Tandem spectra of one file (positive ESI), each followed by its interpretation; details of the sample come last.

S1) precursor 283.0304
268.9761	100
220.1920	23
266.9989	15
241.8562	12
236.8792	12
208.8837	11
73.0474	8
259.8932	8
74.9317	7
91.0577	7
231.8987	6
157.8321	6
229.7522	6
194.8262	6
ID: Likely inorganic or metal-containing ion. Retention time: 19 s.

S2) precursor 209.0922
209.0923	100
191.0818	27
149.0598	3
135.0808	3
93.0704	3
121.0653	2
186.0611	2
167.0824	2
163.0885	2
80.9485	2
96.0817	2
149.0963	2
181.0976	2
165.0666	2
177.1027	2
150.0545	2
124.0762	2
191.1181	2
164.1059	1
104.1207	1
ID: [M+H]+ of C10H12N2O3, probably Allobarbital, C=CCC1(CC=C)C(=O)NC(=O)NC1=O. Class: Diazines. Retention time: 79 s.
Possible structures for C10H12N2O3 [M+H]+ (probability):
- Allobarbital, C=CCC1(CC=C)C(=O)NC(=O)NC1=O (88%)
- not listed (12%)

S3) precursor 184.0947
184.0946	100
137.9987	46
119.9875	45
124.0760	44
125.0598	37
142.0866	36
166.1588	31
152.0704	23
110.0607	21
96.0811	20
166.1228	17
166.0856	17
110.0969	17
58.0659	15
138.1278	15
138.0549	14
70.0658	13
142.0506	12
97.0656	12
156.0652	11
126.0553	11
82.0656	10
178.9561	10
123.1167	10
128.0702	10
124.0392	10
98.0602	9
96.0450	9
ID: The ion is C7H15NNaO3+. Another ion of the same compound would help confirm this. Retention time: 58 s.

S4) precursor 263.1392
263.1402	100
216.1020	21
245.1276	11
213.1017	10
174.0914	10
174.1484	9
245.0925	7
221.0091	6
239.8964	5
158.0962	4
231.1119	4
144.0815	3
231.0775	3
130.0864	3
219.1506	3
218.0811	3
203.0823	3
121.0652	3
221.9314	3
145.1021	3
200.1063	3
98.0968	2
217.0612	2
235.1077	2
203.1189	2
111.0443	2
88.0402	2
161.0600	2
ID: C14H19N2O3+; most likely C14H18N2O3 as [M+H]+. No structure assigned. Retention time: 82 s.

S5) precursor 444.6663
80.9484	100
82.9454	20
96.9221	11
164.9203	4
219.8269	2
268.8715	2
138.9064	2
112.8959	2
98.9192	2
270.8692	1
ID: Likely inorganic or metal-containing ion. Retention time: 41 s.

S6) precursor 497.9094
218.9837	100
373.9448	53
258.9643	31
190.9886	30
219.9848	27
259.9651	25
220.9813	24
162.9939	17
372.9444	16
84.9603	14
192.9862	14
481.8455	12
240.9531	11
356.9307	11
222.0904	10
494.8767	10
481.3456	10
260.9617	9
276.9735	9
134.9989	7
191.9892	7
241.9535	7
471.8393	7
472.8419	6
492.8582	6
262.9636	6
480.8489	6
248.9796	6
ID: Likely inorganic or metal-containing ion. Retention time: 34 s.

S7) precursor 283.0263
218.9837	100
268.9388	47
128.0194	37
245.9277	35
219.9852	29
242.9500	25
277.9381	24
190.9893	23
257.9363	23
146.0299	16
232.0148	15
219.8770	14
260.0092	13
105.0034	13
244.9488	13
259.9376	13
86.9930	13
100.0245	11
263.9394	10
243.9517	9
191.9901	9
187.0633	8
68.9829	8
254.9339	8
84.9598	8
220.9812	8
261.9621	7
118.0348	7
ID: Likely inorganic or metal-containing ion. Retention time: 35 s.

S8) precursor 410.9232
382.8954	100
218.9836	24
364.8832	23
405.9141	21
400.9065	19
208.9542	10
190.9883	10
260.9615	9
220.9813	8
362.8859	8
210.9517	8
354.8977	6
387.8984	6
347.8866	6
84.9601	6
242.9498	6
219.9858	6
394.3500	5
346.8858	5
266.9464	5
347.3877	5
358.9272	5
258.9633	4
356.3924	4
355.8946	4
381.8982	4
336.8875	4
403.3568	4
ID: Likely inorganic or metal-containing ion. Retention time: 35 s.

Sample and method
Source given for the study: environmental samples
Acquired on: Q Exactive
Depth: 95m
Setting: shipboard incubation experiment
Time: start (T0)
Material: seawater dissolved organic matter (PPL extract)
Method: LC-MS/MS positive mode, Q Exactive
Study: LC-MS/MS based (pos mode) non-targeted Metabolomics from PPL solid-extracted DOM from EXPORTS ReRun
Tags: dom, EXPORTS, Marine Metabolomics
Repository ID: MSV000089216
